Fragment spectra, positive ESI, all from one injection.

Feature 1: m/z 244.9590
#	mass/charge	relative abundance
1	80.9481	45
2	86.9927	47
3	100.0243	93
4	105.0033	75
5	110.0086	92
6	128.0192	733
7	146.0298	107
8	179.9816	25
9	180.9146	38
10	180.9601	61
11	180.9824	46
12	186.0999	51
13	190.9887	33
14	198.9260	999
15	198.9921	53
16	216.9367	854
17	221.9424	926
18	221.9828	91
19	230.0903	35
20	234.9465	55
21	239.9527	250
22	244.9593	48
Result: Likely inorganic or metal-containing ion. It comes off at 47 s.

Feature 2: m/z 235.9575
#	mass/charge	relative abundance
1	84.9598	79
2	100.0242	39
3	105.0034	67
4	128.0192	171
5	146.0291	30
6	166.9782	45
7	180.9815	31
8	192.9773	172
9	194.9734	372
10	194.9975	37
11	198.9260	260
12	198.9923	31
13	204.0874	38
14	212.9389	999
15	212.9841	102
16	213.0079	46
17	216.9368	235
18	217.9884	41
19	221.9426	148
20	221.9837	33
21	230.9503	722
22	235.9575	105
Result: Likely inorganic or metal-containing ion. It comes off at 48 s.

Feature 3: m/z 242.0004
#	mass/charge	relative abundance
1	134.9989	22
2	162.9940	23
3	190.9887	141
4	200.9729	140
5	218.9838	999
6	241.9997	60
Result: Likely inorganic or metal-containing ion. It comes off at 48 s.

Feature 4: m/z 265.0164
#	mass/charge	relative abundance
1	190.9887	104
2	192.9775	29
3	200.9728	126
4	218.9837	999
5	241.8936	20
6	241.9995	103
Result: Likely metal adduct ion. It comes off at 49 s.

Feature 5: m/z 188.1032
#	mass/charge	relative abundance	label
1	82.0652	21
2	83.0493	35
3	84.0446	117	C4H6NO+ (loss of C3H8N2O2)
4	85.0286	65	C4H5O2+ (loss of C3H9N3O)
5	86.0601	33
6	86.0965	35
7	100.0756	23
8	110.0601	28
9	111.0441	80	C6H7O2+ (loss of CH7N3O)
10	114.0550	66	C5H8NO2+ (loss of C2H6N2O)
11	126.0550	64	C6H8NO2+ (loss of CH6N2O)
12	128.0706	999	C6H10NO2+ (loss of CH4N2O)
13	129.0546	61	C6H9O3+ (loss of CH5N3)
14	142.0864	26
15	146.0813	25
16	170.0812	46
17	188.1039	84	precursor
Result: Ion C7H14N3O3+, likely [M+H]+ of C7H13N3O3; structure open. It comes off at 58 s.

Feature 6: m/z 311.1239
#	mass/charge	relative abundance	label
1	86.0965	85	C5H12N+
2	108.0808	80	C7H10N+
3	122.0712	95
4	124.0756	112	C7H10NO+ (loss of C7H9NO5)
5	136.0757	776	C8H10NO+ (loss of C6H9NO5)
6	153.1022	555	C8H13N2O+ (loss of C6H6O5)
7	182.0811	81	C9H12NO3+ (loss of C5H7NO3)
8	232.1328	77
9	247.1073	115	C13H15N2O3+ (loss of CH2O2 + H2O)
10	247.1449	75
11	248.0909	83	C13H14NO4+ (loss of CH5NO2)
12	251.1021	84	C12H15N2O4+ (loss of C2H4O2)
13	264.1226	61
14	265.1183	170	C13H17N2O4+ (loss of CH2O2)
15	266.1008	66
16	275.1019	148	C14H15N2O4+ (loss of 2 H2O)
17	276.0870	62	C14H14NO5+ (loss of H2O + NH3)
18	293.1131	458	C14H17N2O5+ (loss of H2O)
19	293.1534	236
20	294.0974	137	C14H16NO6+ (loss of NH3)
21	294.1358	63
22	311.1244	999	precursor
Result: Tentatively NC(=O)CCC(NC(Cc1ccc(O)cc1)C(=O)O)C(=O)O or a related isomer (C14H18N2O6, [M+H]+). Likely class: Carboxylic acids and derivatives. It comes off at 119 s.
Ranked candidates for C14H18N2O6 [M+H]+: NC(=O)CCC(NC(Cc1ccc(O)cc1)C(=O)O)C(=O)O (0.17) | something else (0.83)

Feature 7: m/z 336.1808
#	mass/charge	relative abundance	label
1	95.0491	15	C6H7O+
2	97.0283	30	C5H5O2+
3	101.0596	49	C5H9O2+
4	105.0698	42	C8H9+
5	111.0441	13	C6H7O2+
6	112.0757	15
7	122.0963	40
8	126.0550	24
9	140.0705	16
10	166.1221	17	C10H16NO+ (loss of C8H10O4)
11	176.0918	160	C7H14NO4+ (loss of C11H12O)
12	232.0814	12
13	290.1063	14
14	290.1428	18
15	291.1346	13
16	292.1618	12
17	301.0883	12
18	318.0978	22
19	318.1371	36
20	318.1707	20	C18H24NO4+ (loss of H2O)
21	319.1289	23
22	336.1809	999	precursor
Result: Best ion formula, uncertain: C18H26NO5+. This spectrum alone may not be enough to confirm it. It comes off at 132 s.

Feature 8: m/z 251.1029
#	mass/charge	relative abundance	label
1	88.0395	231	C3H6NO2+ (loss of C9H9NO2)
2	146.0601	999	C9H8NO+ (loss of C3H7NO3)
3	191.0826	23
4	205.0994	26
5	205.1354	24
6	206.1174	50
7	215.0828	44
8	223.1441	25
9	233.0926	80	C12H13N2O3+ (loss of H2O)
10	233.1288	110
11	234.1121	51
12	251.1033	218	precursor
Result: Ion C12H15N2O4+, likely [M+H]+ of C12H14N2O4; structure open. It comes off at 148 s.
Ranked candidates for C12H14N2O4 [M+H]+: COC(=O)C(N)CC1(O)C(=O)Nc2ccccc21 (in silico) (0.10) | something else (0.90)

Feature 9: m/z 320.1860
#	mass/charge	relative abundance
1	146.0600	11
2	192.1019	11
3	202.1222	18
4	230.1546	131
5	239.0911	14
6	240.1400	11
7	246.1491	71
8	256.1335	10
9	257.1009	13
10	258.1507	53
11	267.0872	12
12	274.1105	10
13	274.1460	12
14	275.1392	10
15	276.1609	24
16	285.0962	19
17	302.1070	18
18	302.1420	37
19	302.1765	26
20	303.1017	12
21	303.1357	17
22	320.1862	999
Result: Best ion formula, uncertain: C18H26NO4+. This spectrum alone may not be enough to confirm it. It comes off at 172 s.

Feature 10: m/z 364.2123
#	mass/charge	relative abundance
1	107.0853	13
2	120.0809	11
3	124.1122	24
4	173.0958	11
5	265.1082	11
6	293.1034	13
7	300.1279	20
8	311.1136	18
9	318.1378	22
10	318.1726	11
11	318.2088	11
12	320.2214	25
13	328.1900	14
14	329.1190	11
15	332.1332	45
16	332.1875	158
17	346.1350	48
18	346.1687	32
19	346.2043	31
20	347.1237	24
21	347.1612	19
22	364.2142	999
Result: Mass differences fit CO2 to 320.2214. Small ions: 124.1122 C8H14N+, 120.0809 C8H10N+, 107.0853 C8H11+. No confident formula. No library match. It comes off at 212 s.

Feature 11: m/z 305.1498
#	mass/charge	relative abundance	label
1	99.0440	35	C5H7O2+
2	107.0856	35	C8H11+ (loss of C8H10N2O4)
3	109.0650	22
4	145.1007	23
5	147.0803	21
6	157.1011	21
7	217.0971	23
8	227.1188	118	C14H15N2O+ (loss of C2H6O3)
9	229.1349	27
10	241.1196	30
11	245.0953	25
12	245.1304	51
13	255.1127	71	C15H15N2O2+ (loss of CH6O2)
14	259.1057	38
15	259.1458	33
16	261.1606	30	C15H21N2O2+ (loss of CO2)
17	273.0917	28
18	273.1234	726	C15H17N2O3+ (loss of CH4O)
19	287.1024	71
20	287.1387	243	C16H19N2O3+ (loss of H2O)
21	288.1231	21
22	305.1501	999	precursor
Result: Ion C16H21N2O4+, likely [M+H]+ of C16H20N2O4; structure open. It comes off at 230 s.

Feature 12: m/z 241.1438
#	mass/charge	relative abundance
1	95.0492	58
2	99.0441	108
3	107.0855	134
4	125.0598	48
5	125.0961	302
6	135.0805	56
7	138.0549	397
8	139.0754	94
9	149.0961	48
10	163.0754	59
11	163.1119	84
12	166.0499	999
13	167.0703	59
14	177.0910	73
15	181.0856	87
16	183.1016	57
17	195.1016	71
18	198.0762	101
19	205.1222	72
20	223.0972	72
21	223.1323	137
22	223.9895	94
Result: Best ion formula, uncertain: C13H21O4+. Some main peaks are unassigned, so the spectrum may be mixed. It comes off at 243 s.

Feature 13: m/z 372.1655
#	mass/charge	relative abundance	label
1	89.0598	807	C4H9O2+
2	109.0649	172	C7H9O+
3	133.0859	561	C6H13O3+
4	189.0909	160	C12H13O2+ (loss of C5H13NO6)
5	203.1066	199	C13H15O2+ (loss of C4H11NO6)
6	217.1223	193	C14H17O2+ (loss of C3H9NO6)
7	229.1223	165	C15H17O2+ (loss of C2H9NO6)
8	231.1019	201	C14H15O3+ (loss of C3H11NO5)
9	239.1487	288
10	245.1171	293	C15H17O3+ (loss of C2H9NO5)
11	263.1279	220	C15H19O4+ (loss of C2H7NO4)
12	273.1131	374	C16H17O4+ (loss of CH9NO4)
13	277.1080	197	C15H17O5+ (loss of C2H9NO3)
14	291.1239	614
15	295.1186	163	C15H19O6+ (loss of C2H7NO2)
16	301.1083	224
17	309.1346	481
18	319.1186	645	C17H19O6+ (loss of 2 H2O + NH3)
19	319.1554	335
20	337.1293	999
21	337.1655	277
22	355.1402	660
Result: Ion C17H26NO8+, likely [M+NH4]+ of C17H22O8; structure open. It comes off at 252 s.

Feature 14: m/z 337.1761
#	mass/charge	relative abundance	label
1	136.0757	46	C8H10NO+
2	154.0862	50	C8H12NO2+ (loss of C9H13NO3)
3	157.1012	36
4	164.0705	116	C9H10NO2+ (loss of C8H15NO3)
5	187.1118	35
6	203.1061	40	C13H15O2+ (loss of C4H10N2O3)
7	213.1021	110
8	214.1093	67
9	231.0983	37
10	245.1137	51	C10H17N2O5+ (loss of C7H8)
11	273.1146	69
12	273.1493	43
13	277.1156	40
14	287.1390	999	C16H19N2O3+ (loss of CH6O2)
15	291.1259	65
16	301.1108	63
17	301.1457	54
18	305.1132	76
19	305.1497	260	C16H21N2O4+ (loss of CH4O)
20	319.1233	141
21	319.1627	88
22	337.1757	882	precursor
Result: Best ion formula, uncertain: C17H25N2O5+. It comes off at 254 s.

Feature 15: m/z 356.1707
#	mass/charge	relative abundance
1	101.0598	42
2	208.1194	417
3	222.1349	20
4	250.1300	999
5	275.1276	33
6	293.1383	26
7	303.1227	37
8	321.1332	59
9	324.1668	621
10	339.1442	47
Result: Best ion formula, uncertain: C17H26NO7+. Another ion of the same compound would help confirm this. It comes off at 283 s.

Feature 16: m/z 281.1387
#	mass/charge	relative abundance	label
1	83.0493	462	C5H7O+ (loss of C10H14O4)
2	83.0857	185	C6H11+ (loss of C9H10O5)
3	97.0648	211	C6H9O+ (loss of C9H12O4)
4	107.0856	171	C8H11+ (loss of C7H10O5)
5	109.0649	356	C7H9O+ (loss of C8H12O4)
6	109.1013	999	C8H13+ (loss of C7H8O5)
7	111.0441	990	C6H7O2+ (loss of C9H14O3)
8	111.0805	709	C7H11O+ (loss of C8H10O4)
9	113.0233	380	C5H5O3+ (loss of C10H16O2)
10	127.1118	416	C8H15O+ (loss of C7H6O4)
11	133.1012	211	C10H13+ (loss of C5H8O5)
12	137.0234	273	C7H5O3+ (loss of C8H16O2)
13	153.1275	304	C10H17O+ (loss of C5H4O4)
14	161.0962	173	C11H13O+ (loss of C4H8O4)
15	179.1066	184	C11H15O2+ (loss of C4H6O3)
16	203.1064	206	C13H15O2+ (loss of C2H6O3)
17	207.0652	434	C11H11O4+ (loss of C4H10O)
18	221.1171	581	C13H17O3+ (loss of C2H4O2)
19	245.1181	268	C15H17O3+ (loss of 2 H2O)
20	263.1288	981
21	263.1651	182
22	281.1395	394	precursor
Result: Ion C15H21O5+, likely [M+H]+ of C15H20O5; structure open. It comes off at 309 s.

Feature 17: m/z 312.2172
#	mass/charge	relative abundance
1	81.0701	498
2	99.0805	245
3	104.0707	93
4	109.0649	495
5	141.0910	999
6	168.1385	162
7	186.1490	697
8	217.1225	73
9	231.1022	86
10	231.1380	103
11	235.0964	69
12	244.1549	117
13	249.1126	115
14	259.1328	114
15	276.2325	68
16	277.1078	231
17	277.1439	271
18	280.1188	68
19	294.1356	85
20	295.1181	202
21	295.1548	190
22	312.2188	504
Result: Mass differences fit C5H8 to 244.1549. Tentative formulas, best first: C17H30NO4+ (score 0.51, explains 59%). Assuming C17H30NO4+: main product ions: 244.1549 C12H22NO4+, 231.1380 C15H19O2+, 217.1225 C14H17O2+, 186.1490 C10H20NO2+, 168.1385 C10H18NO+, 141.0910 C8H13O2+, 109.0649 C7H9O+, 104.0707 C4H10NO2+, 99.0805 C6H11O+, 81.0701 C6H9+. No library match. It comes off at 321 s.

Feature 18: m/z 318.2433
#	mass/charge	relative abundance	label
1	81.0701	38	C6H9+
2	95.0856	41	C7H11+
3	99.0441	52	C5H7O2+
4	107.0857	43	C8H11+
5	109.1013	35	C8H13+
6	127.0754	61	C7H11O2+ (loss of C13H21N)
7	135.0805	36	C9H11O+ (loss of C11H21NO)
8	155.1069	62	C9H15O2+ (loss of C11H17N)
9	161.1327	42	C12H17+ (loss of C8H15NO2)
10	173.1328	36	C13H17+ (loss of C7H15NO2)
11	189.1274	37	C13H17O+ (loss of C7H15NO)
12	195.1011	37
13	221.1539	46	C14H21O2+ (loss of C6H11N)
14	229.1953	63	C17H25+ (loss of C3H7NO2)
15	241.1073	60
16	244.1167	40
17	255.1229	40
18	269.1023	33
19	283.1178	39
20	286.1270	79
21	289.2167	129	C19H29O2+ (loss of CH3N)
22	318.2431	999	precursor
Result: Best ion formula, uncertain: C20H32NO2+. It comes off at 328 s.

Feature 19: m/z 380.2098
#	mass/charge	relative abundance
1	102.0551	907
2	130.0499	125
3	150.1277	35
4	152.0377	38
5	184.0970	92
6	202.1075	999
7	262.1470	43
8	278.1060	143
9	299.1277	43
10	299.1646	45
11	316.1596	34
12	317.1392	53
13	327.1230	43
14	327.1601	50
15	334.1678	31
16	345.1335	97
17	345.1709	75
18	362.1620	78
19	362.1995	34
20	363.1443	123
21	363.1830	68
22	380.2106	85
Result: Tentative formulas, best first: C17H34NO6S+ (score 0.82, explains 62%). The first would be C17H33NO6S as [M+H]+. Assuming C17H34NO6S+: fragments: 363.1830 C17H31O6S+, 278.1060 C11H20NO5S+, 262.1470 C12H24NO3S+, 202.1075 C9H16NO4+, 184.0970 C9H14NO3+, 130.0499 C5H8NO3+, 102.0551 C4H8NO2+. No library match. It comes off at 330 s.

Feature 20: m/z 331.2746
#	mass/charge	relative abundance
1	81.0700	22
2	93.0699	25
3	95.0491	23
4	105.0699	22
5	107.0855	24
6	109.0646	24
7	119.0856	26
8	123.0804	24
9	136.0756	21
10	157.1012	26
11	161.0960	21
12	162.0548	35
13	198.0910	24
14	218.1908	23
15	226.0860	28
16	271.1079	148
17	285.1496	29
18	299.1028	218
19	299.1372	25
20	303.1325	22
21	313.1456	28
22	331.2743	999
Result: Small ions: 157.1012 C12H13+, 136.0756 C8H10NO+, 123.0804 C8H11O+, 119.0856 C9H11+, 109.0646 C7H9O+, 107.0855 C8H11+, 105.0699 C8H9+, 95.0491 C6H7O+, 93.0699 C7H9+, 81.0700 C6H9+. No confident formula. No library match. It comes off at 338 s.

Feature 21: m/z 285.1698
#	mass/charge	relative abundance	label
1	81.0700	204	C6H9+
2	93.0699	451	C7H9+ (loss of C8H16O5)
3	95.0855	173	C7H11+ (loss of C8H14O5)
4	107.0855	276	C8H11+ (loss of C7H14O5)
5	109.1012	216	C8H13+ (loss of C7H12O5)
6	119.0855	216	C9H11+ (loss of C6H14O5)
7	125.0960	347	C8H13O+ (loss of C7H12O4)
8	133.1010	209	C10H13+ (loss of C5H12O5)
9	135.0804	305	C9H11O+ (loss of C6H14O4)
10	137.0597	546	C8H9O2+ (loss of C7H16O3)
11	151.1117	338	C10H15O+ (loss of C5H10O4)
12	153.0910	999	C9H13O2+ (loss of C6H12O3)
13	161.0961	254
14	163.0754	327
15	167.1067	180	C10H15O2+ (loss of C5H10O3)
16	175.1117	185	C12H15O+ (loss of C3H10O4)
17	179.1066	618	C11H15O2+ (loss of C4H10O3)
18	193.1221	265	C12H17O2+ (loss of C3H8O3)
19	195.1014	573	C11H15O3+ (loss of C4H10O2)
20	221.1170	363	C13H17O3+ (loss of C2H8O2)
21	225.1476	215	C13H21O3+ (loss of C2H4O2)
22	253.1432	586	C14H21O4+ (loss of CH4O)
Result: Ion C15H25O5+, likely [M+H]+ of C15H24O5; structure open. It comes off at 429 s.

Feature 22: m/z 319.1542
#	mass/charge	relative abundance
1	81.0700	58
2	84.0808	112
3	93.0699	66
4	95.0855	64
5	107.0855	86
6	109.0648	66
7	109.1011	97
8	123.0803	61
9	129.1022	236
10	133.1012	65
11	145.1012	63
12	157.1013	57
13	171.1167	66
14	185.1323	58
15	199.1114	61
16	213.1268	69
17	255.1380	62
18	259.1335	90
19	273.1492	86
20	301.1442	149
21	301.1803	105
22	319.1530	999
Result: Mass differences fit H2O to 301.1442, CH2O2 to 273.1492, C2H4O2 to 259.1335, CH2O2 + H2O to 255.1380. Small ions: 171.1167 C13H15+, 157.1013 C12H13+, 145.1012 C11H13+, 133.1012 C10H13+, 129.1022 C6H13N2O+, 123.0803 C8H11O+, 109.1011 C8H13+, 109.0648 C7H9O+, 107.0855 C8H11+, 95.0855 C7H11+, 93.0699 C7H9+, 84.0808 C5H10N+, 81.0700 C6H9+. Often a marker: 84.0808 (lysine or pipecolate immonium); isomers are possible. No confident formula. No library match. It comes off at 431 s.

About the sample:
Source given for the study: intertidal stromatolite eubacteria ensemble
Acquired on: Q Exactive
Study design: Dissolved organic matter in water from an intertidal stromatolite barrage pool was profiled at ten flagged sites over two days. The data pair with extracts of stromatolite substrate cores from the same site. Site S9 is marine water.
This injection: setting: marine water; material: pool water (dissolved organic matter); site: S9; method: C18 reverse phase, positive ESI, Q Exactive
Project: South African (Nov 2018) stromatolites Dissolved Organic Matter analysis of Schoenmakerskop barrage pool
